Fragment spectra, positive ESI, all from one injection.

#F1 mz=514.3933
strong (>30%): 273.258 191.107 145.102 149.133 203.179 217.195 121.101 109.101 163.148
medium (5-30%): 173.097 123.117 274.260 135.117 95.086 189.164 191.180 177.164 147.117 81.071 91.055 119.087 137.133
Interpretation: Ion C32H52NO4+, likely [M+NH4]+ of C32H48O4; structure open. (p = 0.88). Retention 855 s.
Peak assignments: 91.055: C7H7+ | 95.086: C7H11+ | 109.101: C8H13+ | 137.133: C10H17+ | 173.097: C12H13O+ | 177.164: C13H21+ | 189.164: C14H21+ | 191.107: C12H15O2+ | 191.180: C14H23+ | 217.195: C16H25+ | 273.258: C20H33+

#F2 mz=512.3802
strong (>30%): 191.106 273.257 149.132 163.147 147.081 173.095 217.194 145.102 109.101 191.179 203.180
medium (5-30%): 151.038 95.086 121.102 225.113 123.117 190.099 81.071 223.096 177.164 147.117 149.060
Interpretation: Small ions: 145.102 C11H13+, 109.101 C8H13+, 95.086 C7H11+. Formula candidates: C29H54NO4S+ (score 0.49, explains 86%). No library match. Retention 852 s.

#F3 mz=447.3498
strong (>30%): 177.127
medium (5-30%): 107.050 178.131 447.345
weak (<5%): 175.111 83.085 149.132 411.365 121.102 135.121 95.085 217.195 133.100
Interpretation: Formula candidates: C28H47O4+ (score 0.67, explains 44%). If C28H47O4+: assigned ions: 177.127 C12H17O+, 175.111 C12H15O+, 107.050 C7H7O+. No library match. Retention 821 s.

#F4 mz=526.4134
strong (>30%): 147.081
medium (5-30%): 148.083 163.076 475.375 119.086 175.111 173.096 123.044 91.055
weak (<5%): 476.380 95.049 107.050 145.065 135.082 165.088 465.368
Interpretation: Ion C30H56NO6+, likely [M+NH4]+ of C30H52O6; structure open. This scan alone may not settle the call. (p = 0.82). Retention 845 s.
Peak assignments: 91.055: C7H7+ | 119.086: C9H11+ | 123.044: C7H7O2+ | 147.081: C10H11O+ | 163.076: C10H11O2+ | 173.096: C12H13O+ | 175.111: C12H15O+

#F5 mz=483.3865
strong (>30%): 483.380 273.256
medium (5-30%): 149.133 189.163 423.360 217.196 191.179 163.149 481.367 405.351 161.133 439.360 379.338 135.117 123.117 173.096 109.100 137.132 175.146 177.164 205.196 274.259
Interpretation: Small ions: 137.132 C10H17+, 109.100 C8H13+. No formula scored well. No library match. Retention 866 s.

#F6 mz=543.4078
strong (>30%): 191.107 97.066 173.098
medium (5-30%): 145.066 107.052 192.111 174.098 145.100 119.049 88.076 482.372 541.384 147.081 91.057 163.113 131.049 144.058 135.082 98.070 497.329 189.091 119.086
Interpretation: Small ions: 119.086 C9H11+, 88.076 C4H10NO+. No formula scored well. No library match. Retention 833 s.

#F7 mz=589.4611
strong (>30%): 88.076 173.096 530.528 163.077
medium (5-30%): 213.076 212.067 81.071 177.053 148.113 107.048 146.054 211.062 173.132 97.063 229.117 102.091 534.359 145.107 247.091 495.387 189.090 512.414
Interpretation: Small ions: 173.132 C13H17+, 88.076 C4H10NO+. No formula scored well. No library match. Retention 863 s.

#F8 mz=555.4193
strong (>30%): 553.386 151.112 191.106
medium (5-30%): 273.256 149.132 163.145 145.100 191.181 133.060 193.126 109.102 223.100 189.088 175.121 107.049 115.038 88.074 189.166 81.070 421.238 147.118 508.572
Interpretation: Ion formula C34H55N2O4+; adduct and structure open. Another ion of the same compound would help confirm this. Retention 853 s.

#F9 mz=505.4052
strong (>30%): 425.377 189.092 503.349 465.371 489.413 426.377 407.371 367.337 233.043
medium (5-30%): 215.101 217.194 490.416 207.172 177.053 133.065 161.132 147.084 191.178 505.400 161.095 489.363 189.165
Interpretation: Small ions: 161.132 C12H17+. No formula scored well. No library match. Retention 822 s.

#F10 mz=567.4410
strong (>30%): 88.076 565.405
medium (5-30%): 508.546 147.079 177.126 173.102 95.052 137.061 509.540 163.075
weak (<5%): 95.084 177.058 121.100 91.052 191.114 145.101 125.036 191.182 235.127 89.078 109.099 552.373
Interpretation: Ion formula probably C32H59N2O6+. This scan alone may not settle the call. (p = 0.72). Retention 847 s.
Peak assignments: 88.076: C4H10NO+ | 163.075: C10H11O2+

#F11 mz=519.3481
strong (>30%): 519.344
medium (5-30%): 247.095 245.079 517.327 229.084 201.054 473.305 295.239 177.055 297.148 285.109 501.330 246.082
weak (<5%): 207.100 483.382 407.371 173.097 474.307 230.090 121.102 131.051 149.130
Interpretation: Ion C32H48NaO4+, likely [M+Na]+ of C32H48O4; structure open. Another ion of the same compound would help confirm this. (p = 0.80). Retention 851 s.
Peak assignments: 173.097: C12H13O+ | 177.055: C10H9O3+ | 201.054: C12H9O3+ | 229.084: C12H14NaO3+ | 245.079: C12H14NaO4+ | 247.095: C12H16NaO4+ | 285.109: C15H18NaO4+ | 519.344: C32H48NaO4+ (precursor)

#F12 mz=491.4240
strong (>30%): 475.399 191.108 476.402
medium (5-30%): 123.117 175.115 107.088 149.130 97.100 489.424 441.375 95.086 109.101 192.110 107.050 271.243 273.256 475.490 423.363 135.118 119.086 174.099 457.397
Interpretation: Small ions: 119.086 C9H11+, 109.101 C8H13+, 97.100 C7H13+, 95.086 C7H11+. No formula scored well. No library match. Retention 860 s.

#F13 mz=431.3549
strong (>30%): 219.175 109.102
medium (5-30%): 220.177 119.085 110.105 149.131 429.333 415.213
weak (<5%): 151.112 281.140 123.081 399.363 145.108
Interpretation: Ion formula probably C28H47O3+. Another ion of the same compound would help confirm this. (p = 0.61). Retention 841 s.
Peak assignments: 109.102: C8H13+ | 119.085: C9H11+ | 151.112: C10H15O+ | 219.175: C15H23O+

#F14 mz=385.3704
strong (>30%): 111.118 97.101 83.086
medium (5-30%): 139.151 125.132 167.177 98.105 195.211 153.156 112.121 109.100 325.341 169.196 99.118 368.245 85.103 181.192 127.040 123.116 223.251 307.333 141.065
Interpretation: Ion C24H49O3+, likely [M+H]+ of C24H48O3; structure open. Retention 844 s.

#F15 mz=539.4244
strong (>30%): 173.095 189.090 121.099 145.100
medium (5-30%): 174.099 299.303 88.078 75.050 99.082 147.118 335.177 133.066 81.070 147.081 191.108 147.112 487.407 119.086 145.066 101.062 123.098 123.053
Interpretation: Ion formula C34H55N2O3+; adduct and structure open. Another ion of the same compound would help confirm this. Retention 848 s.

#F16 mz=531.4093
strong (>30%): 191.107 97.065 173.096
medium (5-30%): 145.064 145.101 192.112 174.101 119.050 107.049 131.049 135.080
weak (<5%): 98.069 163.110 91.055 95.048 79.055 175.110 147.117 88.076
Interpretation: Small ions: 145.101 C11H13+, 107.049 C7H7O+, 97.065 C6H9O+. No formula scored well. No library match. Retention 855 s.

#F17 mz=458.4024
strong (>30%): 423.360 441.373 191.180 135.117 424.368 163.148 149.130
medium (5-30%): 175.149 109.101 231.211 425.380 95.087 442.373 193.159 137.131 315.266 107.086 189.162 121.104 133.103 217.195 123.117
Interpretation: Ion C30H52NO2+, likely [M+NH4]+ of C30H48O2; structure open. This scan alone may not settle the call. (p = 0.92). Retention 829 s.
Peak assignments: 107.086: C8H11+ | 109.101: C8H13+ | 191.180: C14H23+ | 193.159: C13H21O+ | 217.195: C16H25+ | 231.211: C17H27+ | 424.368: C30H48O+• | 441.373: C30H49O2+ (NH3 lost)

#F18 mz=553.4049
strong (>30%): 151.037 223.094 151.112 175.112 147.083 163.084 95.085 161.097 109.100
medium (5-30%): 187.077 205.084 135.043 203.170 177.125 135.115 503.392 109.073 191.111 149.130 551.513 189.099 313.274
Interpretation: Small ions: 151.112 C10H15O+, 95.085 C7H11+. No formula scored well. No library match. Retention 852 s.

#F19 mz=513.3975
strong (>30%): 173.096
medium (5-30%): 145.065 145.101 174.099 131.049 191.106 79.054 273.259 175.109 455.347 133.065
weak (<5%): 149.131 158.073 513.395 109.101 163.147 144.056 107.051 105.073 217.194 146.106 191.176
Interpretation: Ion formula probably C33H53O4+. (p = 0.65). Retention 863 s.
Peak assignments: 79.054: C6H7+ | 131.049: C9H7O+ | 133.065: C9H9O+ | 145.065: C10H9O+ | 145.101: C11H13+ | 173.096: C12H13O+ | 191.106: C12H15O2+ | 273.259: C20H33+ | 513.395: C33H53O4+ (precursor)

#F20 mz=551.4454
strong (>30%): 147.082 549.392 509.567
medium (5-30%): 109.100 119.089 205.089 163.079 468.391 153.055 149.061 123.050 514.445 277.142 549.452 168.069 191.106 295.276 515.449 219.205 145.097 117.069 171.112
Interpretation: Small ions: 153.055 C8H9O3+, 145.097 C6H13N2O2+, 117.069 C9H9+. No formula scored well. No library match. Retention 849 s.

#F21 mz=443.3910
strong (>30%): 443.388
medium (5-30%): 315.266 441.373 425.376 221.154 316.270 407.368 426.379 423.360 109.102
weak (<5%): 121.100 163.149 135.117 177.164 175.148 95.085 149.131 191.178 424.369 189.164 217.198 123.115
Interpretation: Ion C30H51O2+, likely [M+H]+ of C30H50O2; structure open. Class: Prenol lipids. (p = 0.94). Retention 835 s.
Peak assignments: 95.085: C7H11+ | 109.102: C8H13+ | 175.148: C13H19+ | 177.164: C13H21+ | 189.164: C14H21+ | 221.154: C14H21O2+ | 407.368: C30H47+ (2 H2O lost) | 424.369: C30H48O+• | 425.376: C30H49O+ (H2O lost) | 443.388: C30H51O2+ (precursor)

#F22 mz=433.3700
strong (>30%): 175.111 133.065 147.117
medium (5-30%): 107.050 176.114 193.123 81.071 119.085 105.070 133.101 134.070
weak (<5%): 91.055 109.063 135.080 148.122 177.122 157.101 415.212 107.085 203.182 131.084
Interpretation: Ion C28H49O3+, likely [M+H]+ of C28H48O3; structure open. This scan alone may not settle the call. (p = 0.76). Retention 859 s.
Peak assignments: 81.071: C6H9+ | 105.070: C8H9+ | 107.050: C7H7O+ | 119.085: C9H11+ | 133.065: C9H9O+ | 133.101: C10H13+ | 135.080: C9H11O+ | 175.111: C12H15O+ | 193.123: C12H17O2+

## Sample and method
Organism: Euphorbia hyssopifolia
Instrument: Maxis II q-TOF
Preparation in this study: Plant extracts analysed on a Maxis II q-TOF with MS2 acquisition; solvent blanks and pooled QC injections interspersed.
Sample metadata: material: stem
Title: Various plant parts
Keywords: Euphorbia, LC-MS
MassIVE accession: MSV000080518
